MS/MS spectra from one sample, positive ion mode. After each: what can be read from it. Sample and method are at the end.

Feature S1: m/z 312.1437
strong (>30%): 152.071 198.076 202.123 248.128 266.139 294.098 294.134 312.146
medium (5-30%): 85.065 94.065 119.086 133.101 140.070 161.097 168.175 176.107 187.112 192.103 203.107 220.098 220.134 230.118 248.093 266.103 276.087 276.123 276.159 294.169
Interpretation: Tentatively Domoic acid, CC(=CC=CC(C)C(=O)O)C1CNC(C(=O)O)C1CC(=O)O or a related isomer (C15H21NO6, [M+H]+). Confidence 0.56. Eluted at 190 s.
Peaks: m/z 85.065 C5H9O+; m/z 94.065 C6H8N+; m/z 119.086 C9H11+; m/z 133.101 C10H13+; m/z 140.070 C7H10NO2+; m/z 152.071 C8H10NO2+; m/z 161.097 C11H13O+; m/z 176.107 C11H14NO+; m/z 187.112 C13H15O+; m/z 198.076 C9H12NO4+; m/z 202.123 C13H16NO+; m/z 203.107 C13H15O2+; m/z 230.118 C14H16NO2+ (CH6O4 lost); m/z 248.093 C13H14NO4+ (C2H8O2 lost); m/z 248.128 C14H18NO3+ (CH2O2 + H2O lost); m/z 266.103 C13H16NO5+ (C2H6O lost); m/z 266.139 C14H20NO4+ (CH2O2 lost); m/z 276.123 C15H18NO4+ (2 H2O lost); m/z 294.134 C15H20NO5+ (H2O lost); m/z 312.146 C15H22NO6+ precursor
Structure candidates for C15H21NO6 [M+H]+, most likely first: 45% Domoic acid, CC(=CC=CC(C)C(=O)O)C1CNC(C(=O)O)C1CC(=O)O; 55% something else

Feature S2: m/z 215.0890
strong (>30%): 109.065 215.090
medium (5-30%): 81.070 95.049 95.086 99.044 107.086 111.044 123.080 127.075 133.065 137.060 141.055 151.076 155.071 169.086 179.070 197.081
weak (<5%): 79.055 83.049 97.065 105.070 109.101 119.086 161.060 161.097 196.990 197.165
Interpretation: Ion formula probably C8H16NaO5+. The call may need more than this one scan. Confidence 0.74. Eluted at 172 s.
Peaks: m/z 79.055 C6H7+; m/z 81.070 C6H9+; m/z 83.049 C5H7O+; m/z 95.049 C6H7O+; m/z 95.086 C7H11+; m/z 97.065 C6H9O+; m/z 99.044 C5H7O2+; m/z 105.070 C8H9+; m/z 107.086 C8H11+; m/z 109.065 C7H9O+; m/z 111.044 C6H7O2+; m/z 123.080 C8H11O+ (H5NaO4 lost); m/z 127.075 C7H11O2+ (CH5NaO3 lost); m/z 137.060 C8H9O2+ (H7NaO3 lost); m/z 141.055 C7H9O3+ (CH7NaO2 lost); m/z 155.071 C8H11O3+ (H5NaO2 lost); m/z 215.090 C8H16NaO5+ precursor

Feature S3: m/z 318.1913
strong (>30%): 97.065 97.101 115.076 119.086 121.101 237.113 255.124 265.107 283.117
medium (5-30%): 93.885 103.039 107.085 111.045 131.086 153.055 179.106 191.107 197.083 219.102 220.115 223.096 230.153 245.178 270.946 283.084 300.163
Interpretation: Ion formula probably C15H28NO6+. A better scan would help confirm this. Confidence 0.79. Eluted at 216 s.
Peaks: m/z 97.065 C6H9O+; m/z 97.101 C7H13+; m/z 103.039 C4H7O3+; m/z 107.085 C8H11+; m/z 111.045 C6H7O2+; m/z 115.076 C6H11O2+; m/z 119.086 C9H11+; m/z 121.101 C9H13+; m/z 131.086 C10H11+; m/z 153.055 C8H9O3+; m/z 191.107 C12H15O2+; m/z 219.102 C13H15O3+ (C2H13NO3 lost); m/z 223.096 C12H15O4+ (C3H13NO2 lost); m/z 237.113 C13H17O4+ (C2H11NO2 lost)

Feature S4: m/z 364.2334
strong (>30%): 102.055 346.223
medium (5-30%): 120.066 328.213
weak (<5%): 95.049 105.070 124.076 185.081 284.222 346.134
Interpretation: C17H34NO7+; most likely C17H33NO7 as [M+H]+. No structure assigned. Confidence 0.73. Eluted at 190 s.
Peaks: m/z 102.055 C4H8NO2+; m/z 120.066 C4H10NO3+; m/z 328.213 C17H30NO5+ (2 H2O lost); m/z 346.223 C17H32NO6+ (H2O lost)

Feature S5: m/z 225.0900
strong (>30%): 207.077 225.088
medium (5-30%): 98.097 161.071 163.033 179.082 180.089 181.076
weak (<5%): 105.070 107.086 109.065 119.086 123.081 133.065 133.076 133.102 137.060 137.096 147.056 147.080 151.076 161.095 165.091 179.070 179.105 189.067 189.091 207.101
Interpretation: C10H13N2O4+; most likely C10H12N2O4 as [M+H]+. No structure assigned. Confidence 0.82. Eluted at 180 s.
Peaks: m/z 105.070 C8H9+; m/z 107.086 C8H11+; m/z 109.065 C7H9O+; m/z 119.086 C9H11+; m/z 123.081 C8H11O+; m/z 133.065 C9H9O+ (CH4N2O3 lost); m/z 133.076 C8H9N2+ (C2H4O4 lost); m/z 137.060 C8H9O2+ (C2H4N2O2 lost); m/z 137.096 C9H13O+ (CN2O3 lost); m/z 147.056 C8H7N2O+ (C2H6O3 lost); m/z 151.076 C9H11O2+ (CH2N2O2 lost); m/z 161.071 C9H9N2O+ (CH2O2 + H2O lost); m/z 179.082 C9H11N2O2+ (CH2O2 lost); m/z 180.089 C9H12N2O2+•; m/z 189.067 C10H9N2O2+ (2 H2O lost); m/z 207.077 C10H11N2O3+ (H2O lost); m/z 225.088 C10H13N2O4+ precursor

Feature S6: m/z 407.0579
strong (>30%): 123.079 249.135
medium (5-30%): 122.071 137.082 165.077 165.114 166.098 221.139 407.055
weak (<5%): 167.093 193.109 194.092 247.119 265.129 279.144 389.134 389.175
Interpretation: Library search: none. No formula scored well. Fragments with one fitting formula: 166.098 C8H12N3O+, 165.114 C8H13N4+, 137.082 C6H9N4+, 122.071 C6H8N3+. Eluted at 188 s.

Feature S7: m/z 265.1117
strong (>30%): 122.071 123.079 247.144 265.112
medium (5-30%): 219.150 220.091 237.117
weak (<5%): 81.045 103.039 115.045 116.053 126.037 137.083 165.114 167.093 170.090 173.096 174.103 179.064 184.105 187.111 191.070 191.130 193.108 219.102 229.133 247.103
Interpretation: Ion formula probably C12H17N4OS+. Confidence 0.60. Eluted at 184 s.
Peaks: m/z 81.045 C4H5N2+; m/z 116.053 C5H10NS+; m/z 122.071 C6H8N3+; m/z 123.079 C6H9N3+•; m/z 165.114 C8H13N4+ (C4H4OS lost); m/z 174.103 C10H12N3+ (C2H5NOS lost); m/z 179.064 C9H11N2S+ (C3H6N2O lost); m/z 191.130 C10H15N4+ (C2H2OS lost); m/z 193.108 C9H13N4O+ (C3H4S lost); m/z 220.091 C11H14N3S+ (CH3NO lost); m/z 237.117 C11H17N4S+ (CO lost); m/z 265.112 C12H17N4OS+ precursor

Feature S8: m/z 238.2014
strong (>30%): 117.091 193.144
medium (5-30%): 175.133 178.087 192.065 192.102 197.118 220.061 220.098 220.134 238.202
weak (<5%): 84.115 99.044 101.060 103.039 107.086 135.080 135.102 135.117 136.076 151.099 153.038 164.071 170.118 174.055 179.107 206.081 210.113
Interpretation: C11H28NO4+; most likely C11H24O4 as [M+NH4]+. No structure assigned. A better scan would help confirm this. Confidence 0.81. Eluted at 197 s.
Peaks: m/z 117.091 C6H13O2+; m/z 175.133 C9H19O3+ (C2H9NO lost); m/z 193.144 C9H21O4+ (C2H7N lost); m/z 238.202 C11H28NO4+ precursor

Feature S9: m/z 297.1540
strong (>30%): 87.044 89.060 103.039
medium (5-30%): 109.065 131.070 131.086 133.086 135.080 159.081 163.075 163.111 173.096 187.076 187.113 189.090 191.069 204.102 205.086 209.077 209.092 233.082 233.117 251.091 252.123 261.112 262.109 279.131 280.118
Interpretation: Ion formula probably C12H25O8+. Confidence 0.82. Eluted at 180 s.
Peaks: m/z 87.044 C4H7O2+; m/z 89.060 C4H9O2+; m/z 103.039 C4H7O3+; m/z 109.065 C7H9O+; m/z 131.070 C6H11O3+; m/z 131.086 C10H11+; m/z 133.086 C6H13O3+; m/z 135.080 C9H11O+; m/z 159.081 C11H11O+; m/z 163.075 C10H11O2+; m/z 163.111 C11H15O+

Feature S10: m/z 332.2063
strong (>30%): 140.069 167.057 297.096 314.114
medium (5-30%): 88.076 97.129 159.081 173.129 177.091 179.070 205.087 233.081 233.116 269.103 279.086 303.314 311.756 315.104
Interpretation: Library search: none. No formula scored well. Fragments with one fitting formula: 173.129 C8H17N2O2+, 167.057 C6H7N4O2+, 88.076 C4H10NO+. Eluted at 199 s.

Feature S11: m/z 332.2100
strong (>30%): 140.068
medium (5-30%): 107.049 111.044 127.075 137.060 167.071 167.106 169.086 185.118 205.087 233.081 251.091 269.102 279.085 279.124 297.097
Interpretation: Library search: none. No formula scored well. Fragments with one fitting formula: 127.075 C7H11O2+, 111.044 C6H7O2+, 107.049 C7H7O+. Eluted at 207 s.

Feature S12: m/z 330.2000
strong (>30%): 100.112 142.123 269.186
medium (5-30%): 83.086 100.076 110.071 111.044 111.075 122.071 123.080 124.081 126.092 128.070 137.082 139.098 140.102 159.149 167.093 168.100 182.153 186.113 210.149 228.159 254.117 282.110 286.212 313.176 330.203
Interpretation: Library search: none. No formula scored well. Fragments with one fitting formula: 167.093 C7H11N4O+, 159.149 C8H19N2O+, 142.123 C8H16NO+, 139.098 C6H11N4+, 137.082 C6H9N4+, 128.070 C6H10NO2+, 126.092 C7H12NO+, 123.080 C8H11O+, 122.071 C6H8N3+, 111.044 C6H7O2+, 110.071 C5H8N3+, 100.112 C6H14N+, 100.076 C5H10NO+, 83.086 C6H11+. Eluted at 193 s.

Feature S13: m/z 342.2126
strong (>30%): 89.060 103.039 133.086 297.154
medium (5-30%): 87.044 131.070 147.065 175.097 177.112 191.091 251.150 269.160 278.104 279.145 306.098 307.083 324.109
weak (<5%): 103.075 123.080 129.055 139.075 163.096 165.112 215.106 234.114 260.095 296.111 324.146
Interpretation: Tentatively CCOC(=O)COCCOCCOCCOCCOCCO or a related isomer (C14H28O8, [M+NH4]+). Confidence 0.51. Eluted at 173 s.
Peaks: m/z 87.044 C4H7O2+; m/z 89.060 C4H9O2+; m/z 103.039 C4H7O3+; m/z 129.055 C6H9O3+; m/z 131.070 C6H11O3+; m/z 133.086 C6H13O3+; m/z 147.065 C6H11O4+; m/z 165.112 C7H17O4+; m/z 175.097 C8H15O4+; m/z 177.112 C8H17O4+; m/z 251.150 C11H23O6+ (C3H9NO2 lost); m/z 269.160 C11H25O7+ (C3H7NO lost); m/z 279.145 C12H23O7+ (C2H9NO lost); m/z 297.154 C12H25O8+ (C2H7N lost)
Structure candidates for C14H28O8 [M+NH4]+, most likely first: 42% CCOC(=O)COCCOCCOCCOCCOCCO; 58% something else

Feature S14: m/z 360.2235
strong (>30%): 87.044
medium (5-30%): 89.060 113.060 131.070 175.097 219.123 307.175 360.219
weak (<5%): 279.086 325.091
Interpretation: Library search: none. No formula scored well. Fragments with one fitting formula: 131.070 C6H11O3+, 113.060 C6H9O2+, 89.060 C4H9O2+, 87.044 C4H7O2+. Eluted at 184 s.

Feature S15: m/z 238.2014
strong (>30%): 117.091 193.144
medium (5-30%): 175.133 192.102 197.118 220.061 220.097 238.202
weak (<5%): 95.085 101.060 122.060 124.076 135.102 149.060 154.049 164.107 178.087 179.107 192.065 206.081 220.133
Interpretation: Ion formula probably C11H28NO4+. Class: Organooxygen compounds. Confidence 0.67. Eluted at 203 s.
Peaks: m/z 117.091 C6H13O2+; m/z 175.133 C9H19O3+ (C2H9NO lost); m/z 193.144 C9H21O4+ (C2H7N lost); m/z 238.202 C11H28NO4+ precursor
Structure candidates for C11H24O4 [M+NH4]+, most likely first: 12% 1-[1-(1-ethoxypropan-2-yloxy)propan-2-yloxy]propan-2-ol, CCOCC(C)OCC(C)OCC(C)O; 5% 3-[3-(3-ethoxypropoxy)propoxy]propan-1-ol, CCOCCCOCCCOCCCO; 83% something else

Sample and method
Sample origin: Pseudo-nitzschia subpacifica
MS platform: Q-Exactive
Sample: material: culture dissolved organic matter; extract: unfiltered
Project: Pseudonitzschia Metabolomes
